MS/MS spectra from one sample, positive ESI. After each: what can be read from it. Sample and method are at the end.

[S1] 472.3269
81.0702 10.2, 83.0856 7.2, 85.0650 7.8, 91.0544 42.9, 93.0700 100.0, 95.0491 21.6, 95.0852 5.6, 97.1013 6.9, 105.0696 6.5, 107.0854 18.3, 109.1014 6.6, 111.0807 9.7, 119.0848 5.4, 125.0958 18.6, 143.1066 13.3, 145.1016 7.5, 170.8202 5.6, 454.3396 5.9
Best ion formula, uncertain: C25H46NO7+. Confidence 0.62. It comes off at 5.9 min.
Peak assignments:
- m/z 81.0702 C6H9+
- m/z 83.0856 C6H11+
- m/z 85.0650 C5H9O+
- m/z 91.0544 C7H7+
- m/z 93.0700 C7H9+
- m/z 95.0491 C6H7O+
- m/z 95.0852 C7H11+
- m/z 97.1013 C7H13+
- m/z 105.0696 C8H9+
- m/z 107.0854 C8H11+
- m/z 109.1014 C8H13+
- m/z 111.0807 C7H11O+
- m/z 119.0848 C9H11+
- m/z 143.1066 C8H15O2+
- m/z 145.1016 C11H13+

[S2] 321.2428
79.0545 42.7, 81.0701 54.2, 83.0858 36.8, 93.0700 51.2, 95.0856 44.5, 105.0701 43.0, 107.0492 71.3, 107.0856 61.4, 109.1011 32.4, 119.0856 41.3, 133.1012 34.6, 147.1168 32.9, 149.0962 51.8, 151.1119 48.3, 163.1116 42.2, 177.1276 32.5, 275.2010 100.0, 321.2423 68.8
Tentatively the lipid FA 18:4;O ethyl ester (C20H32O3, [M+H]+). Confidence 0.68. It comes off at 6.0 min.
Peak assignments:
- m/z 79.0545 C6H7+
- m/z 81.0701 C6H9+
- m/z 83.0858 C6H11+
- m/z 93.0700 C7H9+
- m/z 95.0856 C7H11+
- m/z 105.0701 C8H9+
- m/z 107.0492 C7H7O+
- m/z 107.0856 C8H11+
- m/z 109.1011 C8H13+
- m/z 119.0856 C9H11+
- m/z 133.1012 C10H13+
- m/z 147.1168 C11H15+
- m/z 149.0962 C10H13O+
- m/z 151.1119 C10H15O+
- m/z 163.1116 C11H15O+
- m/z 177.1276 C12H17O+
- m/z 275.2010 C18H27O2+ (C2H6O lost)
- m/z 321.2423 C20H33O3+ (precursor)

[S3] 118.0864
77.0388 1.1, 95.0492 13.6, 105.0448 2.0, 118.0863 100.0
Best ion formula, uncertain: C5H12NO2+. It comes off at 5.9 min.

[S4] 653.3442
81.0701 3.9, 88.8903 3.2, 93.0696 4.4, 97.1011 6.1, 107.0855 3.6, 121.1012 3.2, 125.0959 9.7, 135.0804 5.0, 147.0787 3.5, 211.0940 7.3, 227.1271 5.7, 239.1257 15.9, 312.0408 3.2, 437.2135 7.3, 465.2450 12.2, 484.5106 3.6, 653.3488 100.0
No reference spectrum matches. Formula: undetermined. Low-mass fragments fit 121.1012 C9H13+, 107.0855 C8H11+, 97.1011 C7H13+, 93.0696 C7H9+, 81.0701 C6H9+. It comes off at 6.0 min.

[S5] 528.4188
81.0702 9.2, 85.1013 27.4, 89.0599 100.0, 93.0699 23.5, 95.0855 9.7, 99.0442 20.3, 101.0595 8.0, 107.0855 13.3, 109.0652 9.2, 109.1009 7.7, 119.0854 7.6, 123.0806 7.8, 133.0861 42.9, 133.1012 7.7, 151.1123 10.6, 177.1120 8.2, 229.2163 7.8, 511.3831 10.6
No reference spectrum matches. Formula: undetermined. Low-mass fragments fit 151.1123 C10H15O+, 133.1012 C10H13+, 133.0861 C6H13O3+, 123.0806 C8H11O+, 119.0854 C9H11+, 109.1009 C8H13+, 109.0652 C7H9O+, 107.0855 C8H11+, 101.0595 C5H9O2+, 99.0442 C5H7O2+, 95.0855 C7H11+, 93.0699 C7H9+, 89.0599 C4H9O2+, 85.1013 C6H13+, 81.0702 C6H9+. Possible markers: 133.0861 (polyethylene glycol unit), 89.0599 (polyethylene glycol unit). It comes off at 5.9 min.

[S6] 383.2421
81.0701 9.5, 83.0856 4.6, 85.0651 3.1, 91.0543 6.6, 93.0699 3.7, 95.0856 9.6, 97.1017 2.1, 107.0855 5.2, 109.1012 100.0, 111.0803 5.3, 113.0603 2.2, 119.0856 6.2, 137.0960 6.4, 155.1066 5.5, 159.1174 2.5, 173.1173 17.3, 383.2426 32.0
Best ion formula, uncertain: C21H35O6+. This scan alone may not settle the call. Confidence 0.72. It comes off at 6.0 min.
Peak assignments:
- m/z 81.0701 C6H9+
- m/z 83.0856 C6H11+
- m/z 91.0543 C7H7+
- m/z 95.0856 C7H11+
- m/z 107.0855 C8H11+
- m/z 109.1012 C8H13+
- m/z 111.0803 C7H11O+
- m/z 119.0856 C9H11+
- m/z 137.0960 C9H13O+
- m/z 155.1066 C9H15O2+
- m/z 173.1173 C9H17O3+
- m/z 383.2426 C21H35O6+ (precursor)

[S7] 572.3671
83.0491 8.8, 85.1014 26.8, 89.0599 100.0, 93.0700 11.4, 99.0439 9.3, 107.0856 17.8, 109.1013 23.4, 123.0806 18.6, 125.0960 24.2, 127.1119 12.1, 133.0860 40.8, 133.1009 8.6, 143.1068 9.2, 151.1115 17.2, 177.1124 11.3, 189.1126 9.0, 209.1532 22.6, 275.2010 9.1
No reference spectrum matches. Formula: undetermined. Low-mass fragments fit 151.1115 C10H15O+, 143.1068 C8H15O2+, 133.1009 C10H13+, 133.0860 C6H13O3+, 127.1119 C8H15O+, 123.0806 C8H11O+, 109.1013 C8H13+, 107.0856 C8H11+, 99.0439 C5H7O2+, 93.0700 C7H9+, 89.0599 C4H9O2+, 85.1014 C6H13+, 83.0491 C5H7O+. Possible markers: 133.0860 (polyethylene glycol unit), 89.0599 (polyethylene glycol unit). It comes off at 5.9 min.

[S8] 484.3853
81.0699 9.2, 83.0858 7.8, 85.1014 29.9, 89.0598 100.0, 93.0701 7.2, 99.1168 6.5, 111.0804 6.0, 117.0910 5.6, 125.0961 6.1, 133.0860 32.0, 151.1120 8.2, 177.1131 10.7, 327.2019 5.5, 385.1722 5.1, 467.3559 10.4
Tentatively CCCCCCCCCCOCCOCCOCCOCCOCCOCCOCCO or a related isomer (C24H50O8, [M+NH4]+). Confidence 0.63. It comes off at 5.9 min.
Peak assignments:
- m/z 81.0699 C6H9+
- m/z 83.0858 C6H11+
- m/z 85.1014 C6H13+
- m/z 89.0598 C4H9O2+
- m/z 93.0701 C7H9+
- m/z 99.1168 C7H15+
- m/z 111.0804 C7H11O+
- m/z 117.0910 C6H13O2+
- m/z 133.0860 C6H13O3+
- m/z 151.1120 C10H15O+
- m/z 177.1131 C8H17O4+
- m/z 327.2019 C14H31O8+
Possible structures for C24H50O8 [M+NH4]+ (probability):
- CCCCCCCCCCOCCOCCOCCOCCOCCOCCOCCO, p=0.63
- not listed, p=0.37

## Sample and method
Study organism: Homo sapiens
Instrument: Q Exactive
Setting: house
Material: surface swab
Extract: ethanol
Title: Homechem LCMS data
